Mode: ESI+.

{"title": "S1", "parent_mz": 254.1594, "mz": [70.062, 84.081, 95.059, 98.059, 103.053, 110.068, 119.048, 120.080, 121.084, 125.069, 126.053, 136.075, 137.043, 156.076, 167.116, 182.083, 190.060, 195.111, 196.116, 197.124, 236.065, 254.157], "intensity": [5, 6, 4, 9, 5, 7, 7, 39, 5, 23, 6, 9, 6, 5, 27, 5, 41, 100, 14, 6, 9, 12], "annotation": ["", "C5H10N+ (loss of C6H10N4O2)", "C5H7N2+ (loss of C6H13N3O2)", "C5H8NO+ (loss of C6H12N4O)", "C8H7+ (loss of C3H13N5O2)", "", "C8H7O+ (loss of C3H13N5O)", "C8H10N+ (loss of C3H10N4O2)", "", "C6H9N2O+ (loss of C5H11N3O)", "C6H8NO2+ (loss of C5H12N4)", "C8H10NO+ (loss of C3H10N4O)", "C5H5N4O+ (loss of C6H15NO)", "C6H10N3O2+ (loss of C5H10N2)", "C9H15N2O+ (loss of C2H5N3O)", "", "", "C10H15N2O2+ (loss of CH5N3)", "", "", "", "C11H20N5O2+ precursor"]}
[M+H]+ of C11H19N5O2; a weak lead is Verpacamide A, NC(N)=NCCCC1NC(=O)C2CCCN2C1=O or something close to it. Likely class: Carboxylic acids and derivatives. It comes off at 26 s.
Ranked candidates for C11H19N5O2 [M+H]+: Verpacamide A, NC(N)=NCCCC1NC(=O)C2CCCN2C1=O, p=0.51; none of these, p=0.49

{"title": "S2", "parent_mz": 342.1288, "mz": [70.064, 84.041, 88.038, 110.070, 116.068, 120.078, 136.037, 139.048, 150.054, 151.037, 153.063, 154.047, 166.049, 171.075, 181.058, 181.096, 182.060, 184.116, 196.058, 198.120, 199.070, 231.096], "intensity": [33, 10, 13, 12, 100, 10, 12, 16, 8, 13, 9, 10, 11, 8, 53, 8, 9, 9, 30, 8, 13, 9], "annotation": ["C4H8N+", "", "C3H6NO2+", "C5H8N3+", "C5H10NO2+", "", "C7H6NO2+", "C6H7N2O2+", "C8H8NO2+ (loss of C6H12N2O5)", "C8H7O3+ (loss of C6H13N3O4)", "C7H9N2O2+ (loss of C7H11NO5)", "C7H8NO3+ (loss of C7H12N2O4)", "C8H8NO3+ (loss of C6H12N2O4)", "C7H11N2O3+ (loss of C7H9NO4)", "C8H9N2O3+ (loss of C6H11NO4)", "C9H13N2O2+ (loss of C5H7NO5)", "", "", "C9H10NO4+ (loss of C5H10N2O3)", "", "C8H11N2O4+ (loss of C6H9NO3)", "C9H15N2O5+ (loss of C5H5NO2)"]}
Ion C14H20N3O7+, likely [M+H]+ of C14H19N3O7; structure open. It comes off at 30 s.
Ranked candidates: O=C(O)CC(NC(=O)C1CCC(=O)N1)C(=O)N1CCCC1C(=O)O as [M+H]+ (in silico), p=0.15; Glu-Asp-Pro, NC(CCC(=O)O)C(=O)NC(CC(=O)O)C(=O)N1CCCC1C(=O)O as [M+H-H2O]+, p=0.05; none of these, p=0.80

{"title": "S3", "parent_mz": 297.1444, "mz": [84.042, 84.080, 103.054, 110.071, 110.096, 120.079, 126.053, 129.100, 130.083, 138.054, 152.061, 158.085, 164.069, 175.036, 182.041, 190.060, 192.104, 193.107, 194.117, 210.112, 255.136, 297.143], "intensity": [6, 19, 12, 13, 7, 100, 48, 7, 13, 7, 7, 6, 8, 9, 7, 9, 59, 7, 28, 28, 22, 94], "annotation": ["", "C5H10N+", "C8H7+ (loss of C6H14N2O5)", "", "C7H12N+ (loss of C7H9NO5)", "C8H10N+ (loss of C6H11NO5)", "C6H8NO2+ (loss of C8H13NO3)", "C6H13N2O+ (loss of C8H8O4)", "", "C7H8NO2+ (loss of C7H13NO3)", "", "", "C9H10NO2+ (loss of C5H11NO3)", "", "", "", "", "", "C11H16NO2+ (loss of C3H5NO3)", "C11H16NO3+ (loss of C3H5NO2)", "", "C14H21N2O5+ precursor"]}
Ion C14H21N2O5+, likely [M+H]+ of C14H20N2O5; structure open. Likely class: Carboxylic acids and derivatives. This scan alone may not settle the call. It comes off at 33 s.
Ranked candidates for C14H20N2O5 [M+H]+: CC(=O)NC(CCCCn1cc(O)c(=O)cc1C)C(=O)O (in silico), p=0.05; CC(=O)NC(CCCCn1ccc(=O)c(O)c1C)C(=O)O (in silico), p=0.04; CC(=O)NC(CCCCNCC(=O)c1ccco1)C(=O)O (in silico), p=0.03; none of these, p=0.88

{"title": "S4", "parent_mz": 297.1446, "mz": [84.080, 86.097, 114.066, 120.079, 126.054, 127.057, 130.085, 140.079, 150.099, 164.067, 175.038, 192.103, 193.107, 194.118, 209.126, 210.111, 211.141, 251.136, 253.152, 255.134, 295.167, 297.143], "intensity": [28, 6, 5, 22, 48, 6, 15, 6, 11, 8, 7, 68, 9, 13, 5, 44, 5, 6, 8, 39, 6, 100], "annotation": ["C5H10N+", "C5H12N+", "", "C8H10N+ (loss of C6H11NO5)", "C6H8NO2+ (loss of C8H13NO3)", "", "C6H12NO2+ (loss of C8H9NO3)", "", "", "", "", "", "", "", "C11H17N2O2+ (loss of C3H4O3)", "C11H16NO3+ (loss of C3H5NO2)", "C11H19N2O2+ (loss of C3H2O3)", "C13H19N2O3+ (loss of CH2O2)", "C13H21N2O3+ (loss of CO2)", "", "", "C14H21N2O5+ precursor"]}
Ion C14H21N2O5+, likely [M+H]+ of C14H20N2O5; structure open. Likely class: Carboxylic acids and derivatives. It comes off at 35 s.
Ranked candidates for C14H20N2O5 [M+H]+: CC(=O)NC(CCCCn1cc(O)c(=O)cc1C)C(=O)O (in silico), p=0.13; CC(=O)NC(CCCCn1ccc(=O)c(O)c1C)C(=O)O (in silico), p=0.04; CC(=O)NC(CCCCn1c(C)cc(O)cc1=O)C(=O)O (in silico), p=0.03; none of these, p=0.80

{"title": "S5", "parent_mz": 474.1733, "mz": [132.044, 244.108, 259.118, 284.113, 327.119, 328.121, 329.129, 345.130, 346.132], "intensity": [6, 4, 9, 17, 100, 20, 4, 44, 9], "annotation": ["C8H6NO+", "", "", "", "", "", "C14H21N2O7+ (loss of C6H3N5)", "", ""]}
Likely Folinic acid, Nc1nc(=O)c2c([nH]1)NCC(CNc1ccc(C(=O)NC(CCC(=O)O)C(=O)O)cc1)N2C=O (C20H23N7O7, [M+H]+). Likely class: Carboxylic acids and derivatives. It comes off at 56 s.
Ranked candidates for C20H23N7O7 [M+H]+: Folinic acid, Nc1nc(=O)c2c([nH]1)NCC(CNc1ccc(C(=O)NC(CCC(=O)O)C(=O)O)cc1)N2C=O, p=0.74; CN1C(=O)c2nc(N)nc(=O)n2CC1CNc1ccc(C(=O)NC(CCC(=O)O)C(=O)O)cc1, p=0.05; 10-Formyltetrahydrofolate, Nc1nc2c(c(=O)[nH]1)NC(CN(C=O)c1ccc(C(=O)NC(CCC(=O)O)C(=O)O)cc1)CN2, p=0.03; none of these, p=0.18

{"title": "S6", "parent_mz": 295.1633, "mz": [84.043, 84.079, 86.094, 105.031, 119.046, 123.042, 126.055, 136.060, 147.041, 165.053, 182.079], "intensity": [5, 4, 10, 5, 5, 7, 5, 100, 5, 14, 6], "annotation": ["C4H6NO+", "C5H10N+", "C5H12N+", "C7H5O+ (loss of C8H18N2O3)", "", "C7H7O2+ (loss of C8H16N2O2)", "C6H8NO2+ (loss of C9H15NO2)", "C4H10NO4+ (loss of C11H13N)", "C9H7O2+ (loss of C6H16N2O2)", "C9H9O3+ (loss of C6H14N2O)", "C9H12NO3+ (loss of C6H11NO)"]}
[M+H]+ of C15H22N2O4; a weak lead is H-Leu-Tyr-OH, CC(C)CC(N)C(=O)NC(Cc1ccc(O)cc1)C(=O)O or something close to it. This scan alone may not settle the call. It comes off at 63 s.
Ranked candidates for C15H22N2O4 [M+H]+: H-Leu-Tyr-OH, CC(C)CC(N)C(=O)NC(Cc1ccc(O)cc1)C(=O)O, p=0.36; Ile-Tyr, CCC(C)C(N)C(=O)NC(Cc1ccc(O)cc1)C(=O)O, p=0.06; none of these, p=0.58

{"title": "S7", "parent_mz": 400.1227, "mz": [161.046, 162.052, 176.069, 177.071, 178.048, 188.036, 192.063, 220.058, 221.063], "intensity": [28, 6, 74, 7, 100, 5, 5, 30, 8], "annotation": ["", "", "C10H10NO2+", "", "C9H8NO3+", "", "C10H10NO3+", "C11H10NO4+ (loss of C6H12O6)", ""]}
Tentative composition C17H22NO10+. It comes off at 71 s.

{"title": "S8", "parent_mz": 353.0832, "mz": [84.043, 88.020, 130.048, 131.051, 134.025, 136.075, 235.996], "intensity": [13, 10, 100, 9, 21, 4, 6], "annotation": ["C4H6NO+", "C3H6NS+", "C5H8NO3+", "", "C4H8NO2S+", "C8H10NO+", ""]}
Tentative composition C12H21N2O6S2+. Likely class: Carboxylic acids and derivatives. It comes off at 129 s.
Ranked candidates for C12H20N2O6S2 [M+H]+: CSCSCC(NC(=O)CCC(NC(C)=O)C(=O)O)C(=O)O (in silico), p=0.10; none of these, p=0.90

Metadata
Organism or sample type: Mus musculus
Instrument: maXis
Study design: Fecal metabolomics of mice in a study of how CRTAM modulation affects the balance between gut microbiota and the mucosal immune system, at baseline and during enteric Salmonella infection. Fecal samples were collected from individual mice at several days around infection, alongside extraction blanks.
Extract: 50% methanol
Health: healthy
Sex: female
Method: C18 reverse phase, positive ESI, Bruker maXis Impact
Treatment: Salmonella infection
Material: feces
Time: day 0
Project: SEED - Mouse Fecal Samples
